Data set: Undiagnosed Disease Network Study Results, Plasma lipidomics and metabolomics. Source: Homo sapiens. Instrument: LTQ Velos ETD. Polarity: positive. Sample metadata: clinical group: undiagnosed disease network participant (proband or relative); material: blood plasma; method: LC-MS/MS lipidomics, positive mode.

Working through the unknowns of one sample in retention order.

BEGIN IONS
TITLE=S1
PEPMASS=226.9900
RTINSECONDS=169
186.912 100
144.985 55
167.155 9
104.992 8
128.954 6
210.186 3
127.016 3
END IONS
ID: Likely inorganic or metal-containing ion. Estimated probability 0.80.

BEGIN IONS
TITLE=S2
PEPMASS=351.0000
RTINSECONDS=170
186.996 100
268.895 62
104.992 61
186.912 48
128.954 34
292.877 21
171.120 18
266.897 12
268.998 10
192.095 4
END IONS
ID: Likely salt cluster ion: C8H12O8Na5+. A better scan would help confirm this. Estimated probability 0.89.

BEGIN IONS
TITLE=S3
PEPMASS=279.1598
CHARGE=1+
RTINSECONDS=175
149.024 100 C8H5O3+
260.863 19
220.888 11
220.973 6
252.927 5
123.080 4 C8H11O+
261.150 3
180.904 3
255.126 3
137.097 3
END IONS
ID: C16H23O4+; most likely C16H22O4 as [M+H]+. No structure assigned. Estimated probability 0.83.
Candidates for C16H22O4 [M+H]+, with the chance of each: Dibutyl phthalate, CCCCOC(=O)c1ccccc1C(=O)OCCCC (0.13) | Diisobutyl phthalate, CC(C)COC(=O)c1ccccc1C(=O)OCC(C)C (0.04) | Octyl hydrogen phthalate, CCCCCCCCOC(=O)c1ccccc1C(=O)O (0.04) | other (0.79)

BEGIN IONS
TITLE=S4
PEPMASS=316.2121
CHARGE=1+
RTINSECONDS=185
316.212 100 C16H30NO5+ precursor
216.123 30 C10H18NO4+
102.091 18 C5H12NO+
176.092 9 C7H14NO4+
123.117 5 C9H15+
159.065 2 C7H11O4+
184.170 2 C11H22NO+
260.150 1 C12H22NO5+ (C4H8 lost)
128.107 1
115.039 1
END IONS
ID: Tentatively COC(=O)CCC(=O)OCCN1C(C)(C)CC(O)CC1(C)C (C16H29NO5, [M+H]+). Estimated probability 0.63.
Candidates for C16H29NO5 [M+H]+, with the chance of each: COC(=O)CCC(=O)OCCN1C(C)(C)CC(O)CC1(C)C (0.63) | C=C(CC(=O)OC)OOCCN1C(C)(C)CC(O)CC1(C)C (0.06) | COC(=O)CCC(=O)OCCN1C(C)(C)CCC(O)C1(C)C (0.03) | other (0.28)

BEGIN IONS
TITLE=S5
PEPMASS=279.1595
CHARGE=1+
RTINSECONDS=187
149.024 100 C8H5O3+
260.863 25
180.904 7
252.928 4
220.888 3
220.970 3
95.086 3
133.064 3
170.071 2
181.119 2
END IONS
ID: C16H23O4+; most likely C16H22O4 as [M+H]+. No structure assigned. Estimated probability 0.87.
Candidates for C16H22O4 [M+H]+, with the chance of each: Dibutyl phthalate, CCCCOC(=O)c1ccccc1C(=O)OCCCC (0.30) | MEHP, CCCCC(CC)COC(=O)c1ccccc1C(=O)O (0.11) | Diisobutyl phthalate, CC(C)COC(=O)c1ccccc1C(=O)OCC(C)C (0.10) | Octyl hydrogen phthalate, CCCCCCCCOC(=O)c1ccccc1C(=O)O (0.06) | other (0.43)

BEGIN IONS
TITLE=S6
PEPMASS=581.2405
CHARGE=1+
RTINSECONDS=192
283.108 100 C16H15N2O3+
253.097 93 C15H13N2O2+
295.108 76 C17H15N2O3+
581.237 50 C33H33N4O6+ precursor
297.124 37 C17H17N2O3+
537.250 30 C32H33N4O4+ (CO2 lost)
241.097 28 C14H13N2O2+
522.227 25
463.214 22
430.175 22 C25H24N3O4+
END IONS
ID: C33H33N4O6+; most likely C33H32N4O6 as [M+H]+. No structure assigned. Estimated probability 0.74.
Candidates for C33H32N4O6 [M+H]+, with the chance of each: C#CC1=C(C)C(=O)NC1=Cc1[nH]c(C=C2N=C(C=C3NC(=O)C(C=C)=C3C)C(C)=C2CCC(=O)O)c(CCC(=O)O)c1C (in silico) (0.07) | C=CC1=C(C)C(=Cc2[nH]c(C=C3NC(=O)C(C=CC(=O)O)=C3C)c(C)c2C=C)N=C1C=C1NC(=O)C(CCC(=O)O)=C1C (in silico) (0.03) | other (0.90)

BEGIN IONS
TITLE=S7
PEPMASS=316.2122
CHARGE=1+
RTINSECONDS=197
316.213 100 C16H30NO5+ precursor
216.124 36 C10H18NO4+
257.175 18 C14H25O4+ (C2H5NO lost)
176.092 12 C7H14NO4+
102.091 7 C5H12NO+
274.893 4
155.144 3 C10H19O+
256.880 2
123.117 2 C9H15+
256.965 2
END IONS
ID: C16H30NO5+; most likely C16H29NO5 as [M+H]+. No structure assigned. Estimated probability 0.76.
Candidates for C16H29NO5 [M+H]+, with the chance of each: COC(=O)CCC(=O)OCCN1C(C)(C)CC(O)CC1(C)C (0.37) | C=C(CC(=O)OC)OOCCN1C(C)(C)CC(O)CC1(C)C (0.17) | other (0.46)

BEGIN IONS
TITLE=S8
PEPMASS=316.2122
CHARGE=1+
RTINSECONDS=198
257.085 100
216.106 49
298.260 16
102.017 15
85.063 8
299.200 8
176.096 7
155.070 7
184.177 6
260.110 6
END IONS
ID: Ion formula probably C16H30NO5+. A better scan would help confirm this. Some main peaks are unassigned, so the spectrum may be mixed.
